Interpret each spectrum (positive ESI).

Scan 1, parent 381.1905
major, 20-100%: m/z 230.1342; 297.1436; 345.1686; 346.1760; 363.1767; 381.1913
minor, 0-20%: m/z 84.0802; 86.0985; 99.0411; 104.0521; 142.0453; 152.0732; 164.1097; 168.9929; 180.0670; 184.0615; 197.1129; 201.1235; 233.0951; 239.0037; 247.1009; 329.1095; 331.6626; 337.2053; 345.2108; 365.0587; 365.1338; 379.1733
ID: Composition C20H29O7+; not identified further. RT = 56 s

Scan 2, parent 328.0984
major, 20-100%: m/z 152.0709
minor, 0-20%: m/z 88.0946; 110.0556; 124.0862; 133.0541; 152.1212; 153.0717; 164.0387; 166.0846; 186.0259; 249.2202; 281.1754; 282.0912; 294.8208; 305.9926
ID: Fragments with one fitting formula: 152.0709 C8H10NO2+, 124.0862 C6H10N3+. RT = 77 s

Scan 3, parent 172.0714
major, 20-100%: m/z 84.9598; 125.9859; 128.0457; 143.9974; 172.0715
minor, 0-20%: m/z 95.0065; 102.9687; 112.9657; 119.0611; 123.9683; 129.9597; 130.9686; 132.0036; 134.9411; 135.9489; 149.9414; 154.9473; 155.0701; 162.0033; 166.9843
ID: Composition C6H10N3O3+; not identified further. This scan alone may not settle the call. Some main peaks are unassigned, so the spectrum may be mixed. RT = 94 s

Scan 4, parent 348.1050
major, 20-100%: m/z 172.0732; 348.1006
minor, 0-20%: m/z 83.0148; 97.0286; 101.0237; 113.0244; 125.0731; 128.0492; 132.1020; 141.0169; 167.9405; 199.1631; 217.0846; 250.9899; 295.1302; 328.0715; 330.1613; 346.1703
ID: Losses from the precursor: C6H8O6 to 172.0732. Fragments with one fitting formula: 132.1020 C6H14NO2+, 128.0492 C9H6N+, 101.0237 C4H5O3+, 97.0286 C5H5O2+. RT = 106 s

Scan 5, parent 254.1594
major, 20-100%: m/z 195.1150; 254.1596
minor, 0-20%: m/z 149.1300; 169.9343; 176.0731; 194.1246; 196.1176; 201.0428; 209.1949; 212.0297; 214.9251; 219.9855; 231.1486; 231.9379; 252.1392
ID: Ion formula probably C11H20N5O2+. This scan alone may not settle the call. RT = 108 s

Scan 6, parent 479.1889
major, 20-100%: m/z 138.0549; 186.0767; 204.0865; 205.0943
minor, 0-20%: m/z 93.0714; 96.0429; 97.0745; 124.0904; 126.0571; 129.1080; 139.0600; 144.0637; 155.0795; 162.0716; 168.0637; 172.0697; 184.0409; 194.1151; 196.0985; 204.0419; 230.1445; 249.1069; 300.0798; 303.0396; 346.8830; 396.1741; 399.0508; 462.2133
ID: Ion C19H31N2O12+, likely [M+H]+ of C19H30N2O12; structure open. Confidence 0.81. RT = 121 s.
Assigned peaks: 249.1069 C9H17N2O6+; 204.0865 C8H14NO5+; 186.0767 C8H12NO4+; 138.0549 C7H8NO2+
Ranked candidates: (NAG)(NAM)-None, CC(=O)NC1C(OC2C(CO)OC(O)C(NC(C)=O)C2OC(C)C(=O)O)OC(CO)C(O)C1O as [M+H-H2O]+ (17%); (NAG)(anNAM)-None, CC(=O)NC1C(OC2C3COC(O3)C(NC(C)=O)C2OC(C)C(=O)O)OC(CO)C(O)C1O as [M+H]+ (6%); something else (77%)

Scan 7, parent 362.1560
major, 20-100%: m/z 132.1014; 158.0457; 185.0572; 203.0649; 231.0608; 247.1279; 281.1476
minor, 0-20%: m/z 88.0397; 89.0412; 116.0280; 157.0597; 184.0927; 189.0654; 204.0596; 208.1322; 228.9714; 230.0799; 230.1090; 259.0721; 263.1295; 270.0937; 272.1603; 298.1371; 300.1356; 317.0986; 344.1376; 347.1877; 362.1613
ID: Ion formula probably C14H24N3O8+. Confidence 0.59. RT = 128 s.
Assigned peaks: 317.0986 C12H17N2O8+ (C2H7N lost); 272.1603 C12H22N3O4+ (C2H2O4 lost); 270.0937 C7H16N3O8+ (C7H8 lost); 259.0721 C13H11N2O4+ (CH13NO4 lost); 247.1279 C10H19N2O5+ (C4H5NO3 lost); 231.0608 C8H11N2O6+ (C6H13NO2 lost); 230.0799 C13H12NO3+ (CH12N2O5 lost); 208.1322 C12H18NO2+ (C2H6N2O6 lost); 203.0649 C7H11N2O5+ (C7H13NO3 lost); 189.0654 C10H9N2O2+ (C4H15NO6 lost); 185.0572 C10H7N3O+•; 184.0927 C4H14N3O5+ (C10H10O3 lost); 157.0597 C6H9N2O3+; 132.1014 C6H14NO2+; 88.0397 C3H6NO2+
Ranked candidates for C14H23N3O8 [M+H]+: Asp-Asp-Ile, CCC(C)C(NC(=O)C(CC(=O)O)NC(=O)C(N)CC(=O)O)C(=O)O (12%); Asp-Asp-Leu, CC(C)CC(NC(=O)C(CC(=O)O)NC(=O)C(N)CC(=O)O)C(=O)O (9%); CCC(C)C(NC(=O)C(CC(C(=O)O)C(=O)O)NC(=O)CN)C(=O)O (in silico) (4%); something else (75%)

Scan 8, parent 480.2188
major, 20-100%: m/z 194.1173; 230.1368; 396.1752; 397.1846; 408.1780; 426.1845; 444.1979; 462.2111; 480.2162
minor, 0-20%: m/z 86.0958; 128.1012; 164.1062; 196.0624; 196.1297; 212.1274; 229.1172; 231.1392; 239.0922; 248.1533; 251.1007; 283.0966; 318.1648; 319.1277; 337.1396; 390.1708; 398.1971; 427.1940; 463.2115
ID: Ion C19H34N3O11+, likely [M+H]+ of C19H33N3O11; structure open. Confidence 0.78. RT = 131 s.
Assigned peaks: 480.2162 C19H34N3O11+ precursor; 444.1979 C19H30N3O9+ (2 H2O lost); 426.1845 C19H28N3O8+ (3 H2O lost); 408.1780 C19H26N3O7+ (H8O4 lost); 397.1846 C18H27N3O7+•; 396.1752 C18H26N3O7+ (CH8O4 lost); 390.1708 C12H28N3O11+ (C7H6 lost); 337.1396 C16H21N2O6+ (C3H13NO5 lost); 319.1277 C16H19N2O5+ (C3H15NO6 lost); 318.1648 C13H24N3O6+ (C6H10O5 lost); 251.1007 C12H15N2O4+; 239.0922 C12H15O5+; 230.1368 C11H20NO4+; 229.1172 C10H17N2O4+; 212.1274 C11H18NO3+; 196.1297 C6H18N3O4+; 194.1173 C11H16NO2+; 164.1062 C10H14NO+; 86.0958 C5H12N+
Ranked candidates for C19H33N3O11 [M+H]+: CC(C)CC(NCC(=O)C(O)C(O)C(O)CO)C(=O)NC(CC(=O)O)C(=O)NC(C)C(=O)O (in silico) (12%); something else (88%)

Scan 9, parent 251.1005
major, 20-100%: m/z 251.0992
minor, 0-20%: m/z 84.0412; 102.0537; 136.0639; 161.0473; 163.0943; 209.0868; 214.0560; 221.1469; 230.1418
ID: Composition C10H16N2NaO4+; not identified further. This ion alone may not settle the call. RT = 133 s

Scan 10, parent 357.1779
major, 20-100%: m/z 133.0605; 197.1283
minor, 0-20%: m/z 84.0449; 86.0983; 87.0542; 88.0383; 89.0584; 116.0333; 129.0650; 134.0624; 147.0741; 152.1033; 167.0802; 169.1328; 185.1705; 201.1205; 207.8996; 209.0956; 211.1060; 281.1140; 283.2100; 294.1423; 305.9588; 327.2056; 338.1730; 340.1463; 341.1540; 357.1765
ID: Ion C15H25N4O6+, likely [M+H]+ of C15H24N4O6; structure open. Confidence 0.85. RT = 135 s.
Assigned peaks: 357.1765 C15H25N4O6+ precursor; 211.1060 C10H15N2O3+ (C5H10N2O3 lost); 197.1283 C10H17N2O2+ (C5H8N2O4 lost); 133.0605 C4H9N2O3+; 129.0650 C5H9N2O2+; 116.0333 C4H6NO3+; 88.0383 C3H6NO2+; 87.0542 C3H7N2O+
Ranked candidates for C15H24N4O6 [M+H]+: CC(C)CC(NC(=O)C1CCC(=O)N1)C(=O)NC(CC(N)=O)C(=O)O (in silico) (6%); CCC(C)C(NC(=O)C1CCC(=O)N1)C(=O)NC(CC(N)=O)C(=O)O (in silico) (5%); something else (89%)

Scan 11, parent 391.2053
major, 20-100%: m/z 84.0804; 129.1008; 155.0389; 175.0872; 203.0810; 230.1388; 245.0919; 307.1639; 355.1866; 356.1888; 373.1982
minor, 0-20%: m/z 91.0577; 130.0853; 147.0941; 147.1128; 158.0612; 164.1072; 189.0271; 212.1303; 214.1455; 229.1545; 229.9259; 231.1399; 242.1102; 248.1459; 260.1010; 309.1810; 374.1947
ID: Fragments with one fitting formula: 164.1072 C10H14NO+, 84.0804 C5H10N+. RT = 136 s

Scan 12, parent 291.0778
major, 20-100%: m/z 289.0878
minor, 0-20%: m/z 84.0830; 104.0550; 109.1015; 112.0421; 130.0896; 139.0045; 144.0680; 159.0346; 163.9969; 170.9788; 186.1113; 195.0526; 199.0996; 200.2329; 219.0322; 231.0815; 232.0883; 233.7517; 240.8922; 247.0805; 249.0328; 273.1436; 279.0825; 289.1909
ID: Losses from the precursor: C5H8O4 to 159.0346. Fragments with one fitting formula: 109.1015 C8H13+. RT = 138 s

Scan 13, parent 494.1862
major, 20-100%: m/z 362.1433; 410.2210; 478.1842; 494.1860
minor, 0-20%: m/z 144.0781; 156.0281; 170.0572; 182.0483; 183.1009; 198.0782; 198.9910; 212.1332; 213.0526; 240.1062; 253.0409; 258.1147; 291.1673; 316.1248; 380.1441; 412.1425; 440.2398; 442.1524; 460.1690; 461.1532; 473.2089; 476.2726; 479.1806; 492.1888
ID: Ion C19H29N5NaO9+, likely [M+Na]+ of C19H29N5O9; structure open. This ion alone may not settle the call. Confidence 0.89. RT = 138 s.
Assigned peaks: 494.1860 C19H29N5NaO9+ precursor; 442.1524 C15H25N5NaO9+ (C4H4 lost); 412.1425 C14H23N5NaO8+ (C5H6O lost); 258.1147 C18H14N2+•; 253.0409 C5H9N4O8+; 213.0526 C11H10NaO3+; 183.1009 C10H15O3+; 170.0572 C9H9NNaO+; 144.0781 C8H11NNa+

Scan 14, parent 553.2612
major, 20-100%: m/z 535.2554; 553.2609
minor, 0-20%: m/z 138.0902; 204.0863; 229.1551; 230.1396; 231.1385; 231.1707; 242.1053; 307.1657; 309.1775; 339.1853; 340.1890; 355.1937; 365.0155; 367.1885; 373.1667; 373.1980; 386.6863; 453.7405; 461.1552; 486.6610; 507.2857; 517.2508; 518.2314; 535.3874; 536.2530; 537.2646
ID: Losses from the precursor: C6H12O6 to 373.1980, C12H20O10 to 229.1551. RT = 139 s

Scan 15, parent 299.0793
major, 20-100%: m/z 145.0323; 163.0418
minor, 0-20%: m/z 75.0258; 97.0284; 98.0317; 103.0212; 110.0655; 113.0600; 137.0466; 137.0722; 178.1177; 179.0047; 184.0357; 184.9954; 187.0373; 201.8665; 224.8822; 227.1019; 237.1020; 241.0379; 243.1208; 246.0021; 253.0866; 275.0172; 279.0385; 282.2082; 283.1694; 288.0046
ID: Likely 5'-Methylthioinosine, CSCC1OC(n2cnc3c(=O)[nH]cnc32)C(O)C1O or a close isomer (C11H14N4O4S, [M+H]+). Likely class: 5'-deoxyribonucleosides. Confidence 0.75. RT = 141 s.
Assigned peaks: 241.0379 C8H9N4O3S+ (C3H6O lost); 227.1019 C10H15N2O4+ (CN2S lost); 184.0357 C6H6N3O4+ (C5H9NS lost); 163.0418 C6H11O3S+ (C5H4N4O lost); 145.0323 C6H9O2S+ (C5H6N4O2 lost); 137.0466 C7H7NO2+•; 113.0600 C6H9O2+ (C5H6N4O2S lost); 103.0212 C4H7OS+ (C7H8N4O3 lost); 97.0284 C5H5O2+; 75.0258 C3H7S+
Ranked candidates for C11H14N4O4S [M+H]+: 5'-Methylthioinosine, CSCC1OC(n2cnc3c(=O)[nH]cnc32)C(O)C1O (43%); something else (57%)

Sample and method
Organism: Homo sapiens
Instrument: maXis impact HD
Study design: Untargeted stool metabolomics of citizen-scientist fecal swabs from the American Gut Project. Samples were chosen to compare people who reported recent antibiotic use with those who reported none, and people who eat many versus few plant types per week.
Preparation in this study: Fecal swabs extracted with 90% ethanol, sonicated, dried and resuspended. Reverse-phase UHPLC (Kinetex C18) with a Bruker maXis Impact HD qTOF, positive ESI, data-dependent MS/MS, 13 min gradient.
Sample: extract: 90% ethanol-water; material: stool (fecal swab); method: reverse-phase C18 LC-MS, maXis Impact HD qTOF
Study: American Gut Phase 1 - Metabolomics
